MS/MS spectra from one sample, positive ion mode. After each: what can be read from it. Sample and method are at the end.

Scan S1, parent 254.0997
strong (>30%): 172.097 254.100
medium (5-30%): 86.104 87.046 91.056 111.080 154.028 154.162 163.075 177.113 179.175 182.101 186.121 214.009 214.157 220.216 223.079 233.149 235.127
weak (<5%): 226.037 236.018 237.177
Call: Ion formula probably C10H17NNaO5+. A better scan would help confirm this. Elutes at 6.4 min.

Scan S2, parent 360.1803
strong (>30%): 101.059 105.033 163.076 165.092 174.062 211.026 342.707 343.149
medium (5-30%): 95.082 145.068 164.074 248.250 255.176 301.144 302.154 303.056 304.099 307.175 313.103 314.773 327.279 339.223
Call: The ion is C20H26NO5+. A better scan would help confirm this. Some main peaks are unassigned, so the spectrum may be mixed. Elutes at 6.5 min.

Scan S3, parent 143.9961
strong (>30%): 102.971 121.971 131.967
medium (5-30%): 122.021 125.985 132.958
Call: Reads as inorganic or metal-containing ion. A better scan would help confirm this. Estimated probability 0.71. Elutes at 6.5 min.

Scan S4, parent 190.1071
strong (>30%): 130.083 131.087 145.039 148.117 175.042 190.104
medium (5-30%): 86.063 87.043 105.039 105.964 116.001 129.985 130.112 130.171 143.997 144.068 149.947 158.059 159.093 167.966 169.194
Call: Low-mass fragments fit 87.043 C4H7O2+. No formula scored well. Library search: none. Elutes at 6.5 min.

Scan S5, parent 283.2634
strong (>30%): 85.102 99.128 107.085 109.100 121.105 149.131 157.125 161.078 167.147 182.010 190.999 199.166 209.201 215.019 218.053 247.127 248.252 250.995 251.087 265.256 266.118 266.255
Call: Ion formula probably C18H35O2+. Some main peaks are unassigned, so the spectrum may be mixed. Elutes at 6.6 min.

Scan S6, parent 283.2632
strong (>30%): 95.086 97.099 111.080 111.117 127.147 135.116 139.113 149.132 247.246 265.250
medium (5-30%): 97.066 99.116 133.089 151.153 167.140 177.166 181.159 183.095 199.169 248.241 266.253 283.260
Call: The ion is C18H35O2+. Elutes at 6.6 min.

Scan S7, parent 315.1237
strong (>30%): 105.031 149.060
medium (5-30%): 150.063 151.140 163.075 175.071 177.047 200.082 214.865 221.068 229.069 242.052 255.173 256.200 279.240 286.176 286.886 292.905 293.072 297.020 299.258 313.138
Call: [M+H]+ of C18H18O5, probably Diethylene glycol dibenzoate, O=C(OCCOCCOC(=O)c1ccccc1)c1ccccc1. Elutes at 6.6 min.

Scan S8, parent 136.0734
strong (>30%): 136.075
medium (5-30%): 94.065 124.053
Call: Ion formula probably C6H11NNaO+. A better scan would help confirm this. Elutes at 6.6 min.

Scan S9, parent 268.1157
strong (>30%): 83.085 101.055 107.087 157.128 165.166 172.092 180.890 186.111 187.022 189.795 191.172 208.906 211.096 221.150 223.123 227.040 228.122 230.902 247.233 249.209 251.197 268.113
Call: Low-mass fragments fit 107.087 C8H11+, 83.085 C6H11+. No formula scored well. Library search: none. Elutes at 6.7 min.

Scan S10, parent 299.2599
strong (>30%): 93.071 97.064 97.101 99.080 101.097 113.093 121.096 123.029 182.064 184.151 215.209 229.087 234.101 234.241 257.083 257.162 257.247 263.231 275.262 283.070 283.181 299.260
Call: Ion formula probably C18H35O3+. A better scan would help confirm this. Some main peaks are unassigned, so the spectrum may be mixed. Elutes at 6.7 min.

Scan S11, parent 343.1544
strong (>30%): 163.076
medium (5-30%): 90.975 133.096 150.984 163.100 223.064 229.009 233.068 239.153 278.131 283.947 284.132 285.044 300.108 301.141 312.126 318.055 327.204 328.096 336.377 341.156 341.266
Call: Ion formula probably C20H23O5+. Some main peaks are unassigned, so the spectrum may be mixed. Elutes at 6.7 min.

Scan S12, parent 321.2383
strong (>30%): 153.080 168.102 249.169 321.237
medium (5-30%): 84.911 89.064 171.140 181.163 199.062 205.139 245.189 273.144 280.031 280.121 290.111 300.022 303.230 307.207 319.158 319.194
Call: Low-mass fragments fit 171.140 C10H19O2+. Candidate ion formulas, none certain: C15H33N2O5+, score 0.35. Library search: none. Elutes at 6.7 min.

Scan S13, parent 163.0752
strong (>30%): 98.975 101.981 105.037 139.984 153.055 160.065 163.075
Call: Ion formula probably C10H11O2+. A better scan would help confirm this. Some main peaks are unassigned, so the spectrum may be mixed. Elutes at 6.7 min.

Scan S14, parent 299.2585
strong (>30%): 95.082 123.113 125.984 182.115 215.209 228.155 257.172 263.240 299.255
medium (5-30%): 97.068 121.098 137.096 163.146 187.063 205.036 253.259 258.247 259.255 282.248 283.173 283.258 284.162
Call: No formula scored well. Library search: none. Elutes at 6.7 min.

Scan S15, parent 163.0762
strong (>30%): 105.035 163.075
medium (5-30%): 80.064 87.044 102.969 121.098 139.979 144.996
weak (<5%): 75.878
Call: Ion formula probably C10H11O2+. May be an in-source fragment. Elutes at 6.7 min.

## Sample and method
Sample origin: Homo sapiens
Instrument: maXis (Bruker Daltonics maXis series)
Preparation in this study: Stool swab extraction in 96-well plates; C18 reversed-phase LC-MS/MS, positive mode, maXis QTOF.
Sample metadata: material: human stool
Title: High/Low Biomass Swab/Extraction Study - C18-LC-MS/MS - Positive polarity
